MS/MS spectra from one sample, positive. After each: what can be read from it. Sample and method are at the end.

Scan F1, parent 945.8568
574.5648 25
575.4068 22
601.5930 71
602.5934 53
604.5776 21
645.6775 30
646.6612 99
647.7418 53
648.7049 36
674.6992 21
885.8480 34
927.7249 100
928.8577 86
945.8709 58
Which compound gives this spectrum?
Tentative composition C59H113N2O6+. This ion alone may not settle the call. It comes off at 1713 s.
Peak assignments: 928.8577: C59H112N2O5+•; 885.8480: C58H111NO4+•; 647.7418: C46H95+; 601.5930: C41H77O2+

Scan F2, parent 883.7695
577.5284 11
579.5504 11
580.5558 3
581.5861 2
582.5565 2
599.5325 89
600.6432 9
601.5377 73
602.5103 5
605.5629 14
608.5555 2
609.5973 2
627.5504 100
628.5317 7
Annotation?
Ion formula C55H104NaO6+; adduct and structure open. A better scan would help confirm this. It comes off at 1715 s.

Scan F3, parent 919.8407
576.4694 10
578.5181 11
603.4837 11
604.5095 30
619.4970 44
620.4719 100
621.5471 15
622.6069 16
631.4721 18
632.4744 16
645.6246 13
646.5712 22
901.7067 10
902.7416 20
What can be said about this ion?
Tentative composition C57H111N2O6+. This ion alone may not settle the call. Much of the strong signal is not assigned to this ion. It comes off at 1715 s.

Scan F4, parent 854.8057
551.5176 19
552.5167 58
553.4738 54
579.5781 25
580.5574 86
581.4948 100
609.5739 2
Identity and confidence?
Tentative composition C53H106NO6+. What was isolated is the M+2 isotope of that ion. It comes off at 1715 s.

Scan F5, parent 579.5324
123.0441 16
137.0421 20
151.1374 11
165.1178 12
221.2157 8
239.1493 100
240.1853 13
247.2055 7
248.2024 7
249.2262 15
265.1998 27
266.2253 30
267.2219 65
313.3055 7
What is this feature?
Ion formula C37H71O4+; adduct and structure open. A better scan would help confirm this. It comes off at 1716 s.

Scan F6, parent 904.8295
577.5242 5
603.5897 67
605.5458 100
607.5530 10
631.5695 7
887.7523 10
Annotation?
Ion formula C57H110NO6+; adduct and structure open. A better scan would help confirm this. It comes off at 1717 s.

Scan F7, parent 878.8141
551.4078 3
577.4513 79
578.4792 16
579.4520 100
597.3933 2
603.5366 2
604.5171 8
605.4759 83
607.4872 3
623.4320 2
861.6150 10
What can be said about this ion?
Tentative composition C55H108NO6+. A better scan would help confirm this. Much of the strong signal is not assigned to this ion. It comes off at 1729 s.

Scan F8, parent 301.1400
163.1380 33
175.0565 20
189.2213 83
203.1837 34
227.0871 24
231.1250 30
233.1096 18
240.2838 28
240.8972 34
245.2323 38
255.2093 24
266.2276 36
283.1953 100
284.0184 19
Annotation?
Tentative composition C16H22NaO4+. A better scan would help confirm this. It comes off at 1730 s.

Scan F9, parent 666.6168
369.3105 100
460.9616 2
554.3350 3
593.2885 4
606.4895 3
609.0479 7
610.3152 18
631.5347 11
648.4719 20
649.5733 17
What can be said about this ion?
Tentative composition C45H80NO2+. A better scan would help confirm this. Much of the strong signal is not assigned to this ion. It comes off at 1730 s.

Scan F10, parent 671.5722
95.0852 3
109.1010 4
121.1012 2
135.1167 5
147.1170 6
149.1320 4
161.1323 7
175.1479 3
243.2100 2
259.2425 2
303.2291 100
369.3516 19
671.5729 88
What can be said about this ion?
A weak lead: CE 18:2, C45H76O2, [M+Na]+. It comes off at 1731 s.
Peak assignments: 671.5729: C45H76NaO2+ (precursor); 369.3516: C27H45+; 303.2291: C18H32NaO2+; 161.1323: C12H17+; 149.1320: C11H17+; 147.1170: C11H15+; 135.1167: C10H15+

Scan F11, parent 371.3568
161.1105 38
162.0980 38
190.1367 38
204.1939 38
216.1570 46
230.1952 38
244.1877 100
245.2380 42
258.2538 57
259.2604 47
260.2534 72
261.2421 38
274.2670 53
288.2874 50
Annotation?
Tentative composition C27H45+. What was isolated is the M+2 isotope of that ion. It comes off at 1734 s.

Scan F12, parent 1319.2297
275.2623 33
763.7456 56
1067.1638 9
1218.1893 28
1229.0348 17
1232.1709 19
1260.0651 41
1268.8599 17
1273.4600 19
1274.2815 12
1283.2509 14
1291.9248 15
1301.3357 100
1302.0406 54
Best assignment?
Ion formula C90H160NO4+; adduct and structure open. This ion alone may not settle the call. Much of the strong signal is not assigned to this ion. It comes off at 1736 s.

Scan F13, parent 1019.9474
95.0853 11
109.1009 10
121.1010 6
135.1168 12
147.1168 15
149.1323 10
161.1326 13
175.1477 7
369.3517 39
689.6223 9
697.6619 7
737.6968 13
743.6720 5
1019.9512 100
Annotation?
C72H123O2+; most likely C72H122O2 as [M+H]+. No structure assigned. A better scan would help confirm this. It comes off at 1736 s.
Ranked candidates for C72H122O2 [M+H]+: CC(C)CCCC(C)C1CCC2C3CC=C4CC(CCCCCCCCC=CCCCCCCCC(=O)OC5CCC6(C)C(=CCC7C6CCC6(C)C(C(C)CCCC(C)C)CCC76)C5)CCC4(C)C3CCC12C 25%; not listed 75%
Peak assignments: 1019.9512: C72H123O2+ (precursor); 743.6720: C52H87O2+; 737.6968: C54H89+; 697.6619: C51H85+; 689.6223: C48H81O2+; 369.3517: C27H45+; 175.1477: C13H19+; 161.1326: C12H17+; 149.1323: C11H17+; 147.1168: C11H15+; 135.1168: C10H15+; 121.1010: C9H13+; 109.1009: C8H13+; 95.0853: C7H11+

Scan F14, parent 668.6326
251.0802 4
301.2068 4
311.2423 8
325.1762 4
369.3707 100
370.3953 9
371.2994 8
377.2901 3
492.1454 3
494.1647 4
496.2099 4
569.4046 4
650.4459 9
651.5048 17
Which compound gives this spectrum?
Tentative composition C45H82NO2+. It comes off at 1743 s.

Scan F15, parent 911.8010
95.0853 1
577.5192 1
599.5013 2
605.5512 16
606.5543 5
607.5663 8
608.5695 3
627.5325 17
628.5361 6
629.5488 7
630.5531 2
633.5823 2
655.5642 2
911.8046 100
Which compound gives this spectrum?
C57H108NaO6+; most likely C57H108O6 as [M+Na]+. No structure assigned. Likely class: Glycerolipids. It comes off at 1746 s.
Peak assignments: 911.8046: C57H108NaO6+ (precursor); 655.5642: C41H76NaO4+; 633.5823: C41H77O4+; 627.5325: C39H72NaO4+; 607.5663: C39H75O4+; 605.5512: C39H73O4+; 599.5013: C37H68NaO4+; 577.5192: C37H69O4+; 95.0853: C7H11+

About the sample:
Mass spectrometer: LTQ Velos ETD
Run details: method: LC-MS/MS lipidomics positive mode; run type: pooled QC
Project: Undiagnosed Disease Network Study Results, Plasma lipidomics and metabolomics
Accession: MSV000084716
